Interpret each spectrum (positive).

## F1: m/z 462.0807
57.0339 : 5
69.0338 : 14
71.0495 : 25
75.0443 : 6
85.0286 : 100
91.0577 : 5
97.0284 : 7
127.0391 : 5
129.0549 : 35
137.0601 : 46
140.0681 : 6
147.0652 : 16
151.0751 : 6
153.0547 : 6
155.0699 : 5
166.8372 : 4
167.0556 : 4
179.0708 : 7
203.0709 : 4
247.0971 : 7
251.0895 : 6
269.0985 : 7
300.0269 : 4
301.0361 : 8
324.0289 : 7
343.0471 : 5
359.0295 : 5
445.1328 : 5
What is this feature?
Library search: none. Formula candidates: C19H21NNaO9S+ (score 0.09, explains 100%). Fragments with one fitting formula: 129.0549 C6H9O3+, 85.0286 C4H5O2+, 75.0443 C3H7O2+, 71.0495 C4H7O+, 69.0338 C4H5O+. Retention 64 s.

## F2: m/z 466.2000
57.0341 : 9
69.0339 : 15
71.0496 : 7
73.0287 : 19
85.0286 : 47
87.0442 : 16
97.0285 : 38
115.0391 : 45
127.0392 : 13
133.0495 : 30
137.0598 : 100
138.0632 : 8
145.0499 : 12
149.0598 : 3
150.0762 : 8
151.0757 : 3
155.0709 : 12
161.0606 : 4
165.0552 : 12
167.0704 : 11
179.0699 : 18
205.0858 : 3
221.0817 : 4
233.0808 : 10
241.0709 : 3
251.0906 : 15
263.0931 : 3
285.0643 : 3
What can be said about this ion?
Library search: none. Formula candidates: C22H32N3O6S+ (score 0.14, explains 100%). Fragments with one fitting formula: 115.0391 C5H7O3+, 87.0442 C4H7O2+, 85.0286 C4H5O2+, 73.0287 C3H5O2+, 69.0339 C4H5O+. Retention 64 s.

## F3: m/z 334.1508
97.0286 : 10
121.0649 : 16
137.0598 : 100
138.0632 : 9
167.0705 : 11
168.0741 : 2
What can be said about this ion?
Fragments: 167.0705 C9H11O3+, 137.0598 C8H9O2+, 121.0649 C8H9O+. Likely 2-Hydroxy-4-(2-hydroxyethyl)phenyl-beta-D-glucopyranoside, OCCc1ccc(OC2OC(CO)C(O)C(O)C2O)c(O)c1 or a close isomer (C14H20O8, [M+NH4]+). Retention 66 s.
Chance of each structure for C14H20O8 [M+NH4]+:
- 2-Hydroxy-4-(2-hydroxyethyl)phenyl-beta-D-glucopyranoside, OCCc1ccc(OC2OC(CO)C(O)C(O)C2O)c(O)c1: 0.10
- Hydroxytyrosol 1-O-glucoside, OCC1OC(OCCc2ccc(O)c(O)c2)C(O)C(O)C1O: 0.08
- Cimidahurinine, OCCc1ccc(O)c(OC2OC(CO)C(O)C(O)C2O)c1: 0.05
- none of these: 0.77

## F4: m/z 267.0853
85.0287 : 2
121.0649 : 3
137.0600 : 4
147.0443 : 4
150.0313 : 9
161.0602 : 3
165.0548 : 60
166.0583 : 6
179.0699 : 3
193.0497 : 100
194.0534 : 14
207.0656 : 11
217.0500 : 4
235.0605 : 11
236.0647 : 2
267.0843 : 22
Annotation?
Main product ions: 207.0656 C11H11O4+, 193.0497 C10H9O4+, 165.0548 C9H9O3+. Likely formula C13H14O6 ([M+H]+, ion C13H15O6+). Retention 66 s.
Chance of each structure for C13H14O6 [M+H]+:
- COC(=O)CC1OC(=O)c2c(OC)cc(OC)cc21: 0.08
- COC(=O)CC1OC(=O)c2c1ccc(OC)c2OC (in silico): 0.06
- none of these: 0.86

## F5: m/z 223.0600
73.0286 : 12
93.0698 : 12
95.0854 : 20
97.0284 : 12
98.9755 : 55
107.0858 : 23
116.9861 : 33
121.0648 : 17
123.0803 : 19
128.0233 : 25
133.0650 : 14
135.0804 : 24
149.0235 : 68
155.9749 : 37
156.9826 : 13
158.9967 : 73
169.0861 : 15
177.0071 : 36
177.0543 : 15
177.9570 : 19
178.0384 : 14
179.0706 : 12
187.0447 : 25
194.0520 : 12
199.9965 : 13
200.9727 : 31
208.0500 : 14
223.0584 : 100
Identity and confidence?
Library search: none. Formula: undetermined. Precursor loses CO2 to 179.0706, CH3NO to 178.0384, CH2O2 to 177.0543. Fragments with one fitting formula: 93.0698 C7H9+, 73.0286 C3H5O2+. Retention 67 s.

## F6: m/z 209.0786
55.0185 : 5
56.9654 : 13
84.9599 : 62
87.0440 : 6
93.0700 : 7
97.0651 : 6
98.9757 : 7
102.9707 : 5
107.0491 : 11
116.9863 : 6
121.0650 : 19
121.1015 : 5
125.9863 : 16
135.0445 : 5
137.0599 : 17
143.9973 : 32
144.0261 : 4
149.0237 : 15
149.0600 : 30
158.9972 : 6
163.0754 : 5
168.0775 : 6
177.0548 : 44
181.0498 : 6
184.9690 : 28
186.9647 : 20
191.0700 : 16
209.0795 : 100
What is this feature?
Tentative composition C9H14NaO4+. This spectrum alone may not be enough to confirm it. Much of the strong signal is not assigned to this ion. Retention 68 s.

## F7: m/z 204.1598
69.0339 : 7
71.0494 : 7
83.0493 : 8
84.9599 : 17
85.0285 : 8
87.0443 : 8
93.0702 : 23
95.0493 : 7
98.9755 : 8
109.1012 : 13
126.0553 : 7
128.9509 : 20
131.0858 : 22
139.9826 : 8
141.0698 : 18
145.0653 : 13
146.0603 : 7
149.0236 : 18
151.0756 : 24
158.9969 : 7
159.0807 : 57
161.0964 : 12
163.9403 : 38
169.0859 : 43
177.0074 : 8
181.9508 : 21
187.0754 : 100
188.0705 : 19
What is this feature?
Main product ions: 109.1012 C8H13+, 93.0702 C7H9+, 85.0285 C4H5O2+, 83.0493 C5H7O+. Tentative composition C10H22NO3+. Much of the strong signal is not assigned to this ion. Retention 68 s.

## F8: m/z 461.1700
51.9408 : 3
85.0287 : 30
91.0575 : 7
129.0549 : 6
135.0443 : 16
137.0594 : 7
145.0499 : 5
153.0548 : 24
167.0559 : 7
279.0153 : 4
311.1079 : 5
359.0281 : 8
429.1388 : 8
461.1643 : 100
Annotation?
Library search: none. Formula candidates: C26H25N2O6+ (score 0.11, explains 74%). Fragments with one fitting formula: 129.0549 C6H9O3+, 85.0287 C4H5O2+. Retention 69 s.

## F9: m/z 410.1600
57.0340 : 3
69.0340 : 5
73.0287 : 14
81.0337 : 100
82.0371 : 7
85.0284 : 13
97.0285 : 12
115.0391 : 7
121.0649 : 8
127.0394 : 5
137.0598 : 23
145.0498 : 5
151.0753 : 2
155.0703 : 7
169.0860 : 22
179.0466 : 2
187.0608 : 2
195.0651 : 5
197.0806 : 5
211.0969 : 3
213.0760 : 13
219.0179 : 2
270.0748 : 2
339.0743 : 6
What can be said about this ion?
Assigned ions: 169.0860 C9H13O3+, 137.0598 C8H9O2+, 81.0337 C5H5O+. Tentative composition C23H24NO6+. Retention 69 s.

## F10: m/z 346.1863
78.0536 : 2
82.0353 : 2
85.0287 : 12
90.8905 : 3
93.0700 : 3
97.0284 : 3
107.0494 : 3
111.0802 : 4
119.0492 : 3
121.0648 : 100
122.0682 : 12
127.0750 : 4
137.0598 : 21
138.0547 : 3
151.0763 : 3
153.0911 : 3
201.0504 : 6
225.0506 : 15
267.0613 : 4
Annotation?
Peaks explained: 137.0598 C8H9O2+, 121.0648 C8H9O+. [M+NH4]+ of C16H24O7; a weak lead is Cc1cc(O)c(C(C)C)cc1OC1OC(CO)C(O)C(O)C1O or something close to it. Retention 70 s.
Chance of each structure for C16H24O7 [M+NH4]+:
- Cc1cc(O)c(C(C)C)cc1OC1OC(CO)C(O)C(O)C1O: 0.58
- Rhododendrin, CC(CCc1ccc(O)cc1)OC1OC(CO)C(O)C(O)C1O: 0.05
- none of these: 0.37

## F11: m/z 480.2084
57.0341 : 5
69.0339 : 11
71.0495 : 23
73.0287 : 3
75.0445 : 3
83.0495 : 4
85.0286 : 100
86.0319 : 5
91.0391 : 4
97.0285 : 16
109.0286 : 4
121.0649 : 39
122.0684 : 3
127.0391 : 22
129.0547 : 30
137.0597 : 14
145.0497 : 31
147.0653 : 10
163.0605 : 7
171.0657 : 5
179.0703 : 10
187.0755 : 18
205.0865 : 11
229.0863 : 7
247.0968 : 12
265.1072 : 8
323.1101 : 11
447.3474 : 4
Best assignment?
Fragment formulas: 145.0497 C6H9O4+, 129.0547 C6H9O3+, 121.0649 C8H9O+, 85.0286 C4H5O2+. Likely Verbasoside, CC1OC(OC2C(O)C(CO)OC(OCCc3ccc(O)c(O)c3)C2O)C(O)C(O)C1O or a close isomer (C20H30O12, [M+NH4]+). Retention 73 s.
Chance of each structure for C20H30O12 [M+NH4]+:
- Forsythoside E, CC1OC(OCC2OC(OCCc3ccc(O)c(O)c3)C(O)C(O)C2O)C(O)C(O)C1O: 0.20
- CC1OC(OC2C(OCCc3ccc(O)c(O)c3)OC(CO)C(O)C2O)C(O)C(O)C1O: 0.11
- Verbasoside, CC1OC(OC2C(O)C(CO)OC(OCCc3ccc(O)c(O)c3)C2O)C(O)C(O)C1O: 0.11
- none of these: 0.58

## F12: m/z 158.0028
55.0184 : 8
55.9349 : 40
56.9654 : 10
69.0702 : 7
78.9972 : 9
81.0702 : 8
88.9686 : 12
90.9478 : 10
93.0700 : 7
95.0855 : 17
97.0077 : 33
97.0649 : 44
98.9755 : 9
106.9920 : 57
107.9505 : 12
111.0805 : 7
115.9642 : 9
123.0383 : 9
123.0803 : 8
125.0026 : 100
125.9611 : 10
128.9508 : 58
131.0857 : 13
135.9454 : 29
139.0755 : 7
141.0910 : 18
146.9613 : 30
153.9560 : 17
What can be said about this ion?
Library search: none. Formula: undetermined. Fragments with one fitting formula: 55.0184 C3H3O+. Retention 75 s.

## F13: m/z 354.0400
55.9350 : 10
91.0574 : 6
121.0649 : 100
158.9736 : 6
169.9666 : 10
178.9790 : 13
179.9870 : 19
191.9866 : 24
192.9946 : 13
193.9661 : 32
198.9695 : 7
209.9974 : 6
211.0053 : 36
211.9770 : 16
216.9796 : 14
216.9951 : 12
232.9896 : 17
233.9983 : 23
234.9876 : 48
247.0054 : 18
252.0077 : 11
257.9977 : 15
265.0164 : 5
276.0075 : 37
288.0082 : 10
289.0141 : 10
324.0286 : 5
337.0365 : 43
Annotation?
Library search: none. Formula candidates: C16H13NNaO5S+ (score 0.19, explains 100%). Precursor loses C6H10O5 to 191.9866. Retention 76 s.

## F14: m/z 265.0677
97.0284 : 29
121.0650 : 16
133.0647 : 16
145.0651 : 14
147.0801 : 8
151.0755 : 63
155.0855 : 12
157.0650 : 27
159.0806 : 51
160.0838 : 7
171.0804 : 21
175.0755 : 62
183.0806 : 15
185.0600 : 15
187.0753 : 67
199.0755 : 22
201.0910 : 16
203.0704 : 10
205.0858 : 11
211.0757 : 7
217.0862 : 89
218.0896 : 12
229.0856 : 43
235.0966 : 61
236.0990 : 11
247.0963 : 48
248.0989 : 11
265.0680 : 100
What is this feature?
Ion formula C11H14NaO6+; adduct and structure open. This ion alone may not settle the call. Much of the strong signal is not assigned to this ion. Retention 76 s.

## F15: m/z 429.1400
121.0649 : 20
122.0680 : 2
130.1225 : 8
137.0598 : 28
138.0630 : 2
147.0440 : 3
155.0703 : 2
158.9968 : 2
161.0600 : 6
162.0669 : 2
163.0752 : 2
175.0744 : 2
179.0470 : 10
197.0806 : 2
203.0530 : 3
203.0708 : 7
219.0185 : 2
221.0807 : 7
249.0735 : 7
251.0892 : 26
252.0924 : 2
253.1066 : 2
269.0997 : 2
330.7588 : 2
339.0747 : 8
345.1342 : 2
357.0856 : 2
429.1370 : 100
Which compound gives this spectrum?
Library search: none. Formula candidates: C20H21N4O7+ (score 0.26, explains 97%). Retention 76 s.

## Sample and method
Mass spectrometer: Q Exactive
This injection: material: bedding; run type: medium control
Title: ONR RatStudy
